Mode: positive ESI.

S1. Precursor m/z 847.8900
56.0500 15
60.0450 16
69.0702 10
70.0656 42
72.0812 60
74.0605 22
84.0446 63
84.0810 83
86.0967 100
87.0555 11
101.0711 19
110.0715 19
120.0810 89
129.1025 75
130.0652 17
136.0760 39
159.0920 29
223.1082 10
Small ions: 159.0920 C10H11N2+, 136.0760 C8H10NO+, 130.0652 C9H8N+, 129.1025 C6H13N2O+, 120.0810 C8H10N+, 110.0715 C5H8N3+, 101.0711 C4H9N2O+, 87.0555 C3H7N2O+, 86.0967 C5H12N+, 84.0810 C5H10N+, 84.0446 C4H6NO+, 74.0605 C3H8NO+, 72.0812 C4H10N+, 70.0656 C4H8N+, 69.0702 C5H9+, 60.0450 C2H6NO+, 56.0500 C3H6N+. Elutes at 4.0 min.

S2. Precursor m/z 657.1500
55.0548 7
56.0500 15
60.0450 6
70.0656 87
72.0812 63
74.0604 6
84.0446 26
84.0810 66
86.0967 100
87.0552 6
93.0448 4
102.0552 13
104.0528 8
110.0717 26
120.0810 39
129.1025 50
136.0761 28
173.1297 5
Small ions: 136.0761 C8H10NO+, 129.1025 C6H13N2O+, 120.0810 C8H10N+, 110.0717 C5H8N3+, 102.0552 C4H8NO2+, 87.0552 C3H7N2O+, 86.0967 C5H12N+, 84.0810 C5H10N+, 84.0446 C4H6NO+, 74.0604 C3H8NO+, 72.0812 C4H10N+, 70.0656 C4H8N+, 60.0450 C2H6NO+, 56.0500 C3H6N+, 55.0548 C4H7+. Tentative formulas, best first: C21H33N6O14S2+ (score 0.10, explains 98%). Elutes at 4.1 min.

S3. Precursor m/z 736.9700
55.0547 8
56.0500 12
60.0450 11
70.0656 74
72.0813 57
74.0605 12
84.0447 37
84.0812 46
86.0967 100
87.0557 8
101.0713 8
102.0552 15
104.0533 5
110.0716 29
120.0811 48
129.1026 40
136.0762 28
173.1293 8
Small ions: 173.1293 C8H17N2O2+, 136.0762 C8H10NO+, 129.1026 C6H13N2O+, 120.0811 C8H10N+, 110.0716 C5H8N3+, 102.0552 C4H8NO2+, 101.0713 C4H9N2O+, 87.0557 C3H7N2O+, 86.0967 C5H12N+, 84.0812 C5H10N+, 84.0447 C4H6NO+, 74.0605 C3H8NO+, 72.0813 C4H10N+, 70.0656 C4H8N+, 60.0450 C2H6NO+, 56.0500 C3H6N+, 55.0547 C4H7+. Elutes at 4.3 min.

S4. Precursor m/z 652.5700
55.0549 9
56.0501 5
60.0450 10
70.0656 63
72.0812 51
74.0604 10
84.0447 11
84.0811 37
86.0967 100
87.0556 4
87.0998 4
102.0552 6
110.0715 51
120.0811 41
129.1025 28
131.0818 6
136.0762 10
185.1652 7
Small ions: 136.0762 C8H10NO+, 131.0818 C5H11N2O2+, 129.1025 C6H13N2O+, 120.0811 C8H10N+, 110.0715 C5H8N3+, 102.0552 C4H8NO2+, 86.0967 C5H12N+, 84.0811 C5H10N+, 84.0447 C4H6NO+, 74.0604 C3H8NO+, 72.0812 C4H10N+, 70.0656 C4H8N+, 60.0450 C2H6NO+, 56.0501 C3H6N+, 55.0549 C4H7+. Elutes at 4.4 min.

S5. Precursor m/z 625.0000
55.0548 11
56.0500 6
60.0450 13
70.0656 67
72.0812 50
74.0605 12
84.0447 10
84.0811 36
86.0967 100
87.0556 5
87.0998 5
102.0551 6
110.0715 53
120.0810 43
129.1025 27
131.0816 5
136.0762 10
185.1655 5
Small ions: 136.0762 C8H10NO+, 129.1025 C6H13N2O+, 120.0810 C8H10N+, 110.0715 C5H8N3+, 102.0551 C4H8NO2+, 87.0556 C3H7N2O+, 86.0967 C5H12N+, 84.0811 C5H10N+, 84.0447 C4H6NO+, 74.0605 C3H8NO+, 72.0812 C4H10N+, 70.0656 C4H8N+, 60.0450 C2H6NO+, 56.0500 C3H6N+, 55.0548 C4H7+. Elutes at 4.4 min.

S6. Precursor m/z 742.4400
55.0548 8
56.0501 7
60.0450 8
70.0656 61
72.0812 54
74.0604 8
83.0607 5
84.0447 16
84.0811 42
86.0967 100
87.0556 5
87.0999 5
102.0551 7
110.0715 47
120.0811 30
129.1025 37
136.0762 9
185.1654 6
Small ions: 136.0762 C8H10NO+, 129.1025 C6H13N2O+, 120.0811 C8H10N+, 110.0715 C5H8N3+, 102.0551 C4H8NO2+, 86.0967 C5H12N+, 84.0811 C5H10N+, 84.0447 C4H6NO+, 74.0604 C3H8NO+, 72.0812 C4H10N+, 70.0656 C4H8N+, 60.0450 C2H6NO+, 56.0501 C3H6N+, 55.0548 C4H7+. Elutes at 4.4 min.

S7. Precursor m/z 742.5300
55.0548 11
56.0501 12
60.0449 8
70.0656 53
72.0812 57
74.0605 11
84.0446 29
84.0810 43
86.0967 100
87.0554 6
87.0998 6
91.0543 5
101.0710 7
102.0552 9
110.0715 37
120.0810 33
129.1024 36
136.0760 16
Small ions: 136.0760 C8H10NO+, 129.1024 C6H13N2O+, 120.0810 C8H10N+, 110.0715 C5H8N3+, 102.0552 C4H8NO2+, 101.0710 C4H9N2O+, 91.0543 C7H7+, 87.0554 C3H7N2O+, 86.0967 C5H12N+, 84.0810 C5H10N+, 84.0446 C4H6NO+, 74.0605 C3H8NO+, 72.0812 C4H10N+, 70.0656 C4H8N+, 60.0449 C2H6NO+, 56.0501 C3H6N+, 55.0548 C4H7+. Elutes at 4.8 min.

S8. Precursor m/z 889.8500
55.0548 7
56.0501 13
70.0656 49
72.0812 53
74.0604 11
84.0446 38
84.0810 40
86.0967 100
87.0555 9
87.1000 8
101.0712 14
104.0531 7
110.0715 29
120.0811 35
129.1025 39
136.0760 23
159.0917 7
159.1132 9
Small ions: 159.1132 C7H15N2O2+, 159.0917 C10H11N2+, 136.0760 C8H10NO+, 129.1025 C6H13N2O+, 120.0811 C8H10N+, 110.0715 C5H8N3+, 101.0712 C4H9N2O+, 87.0555 C3H7N2O+, 86.0967 C5H12N+, 84.0810 C5H10N+, 84.0446 C4H6NO+, 74.0604 C3H8NO+, 72.0812 C4H10N+, 70.0656 C4H8N+, 56.0501 C3H6N+, 55.0548 C4H7+. Elutes at 5.0 min.

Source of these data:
Species: Mus musculus
MS platform: Q Exactive
Preparation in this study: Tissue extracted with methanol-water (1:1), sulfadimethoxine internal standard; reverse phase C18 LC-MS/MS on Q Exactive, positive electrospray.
Extract: methanol-water (1:1)
Method: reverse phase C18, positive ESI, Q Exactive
Project: ABX 3D Mouse Plates 1-16
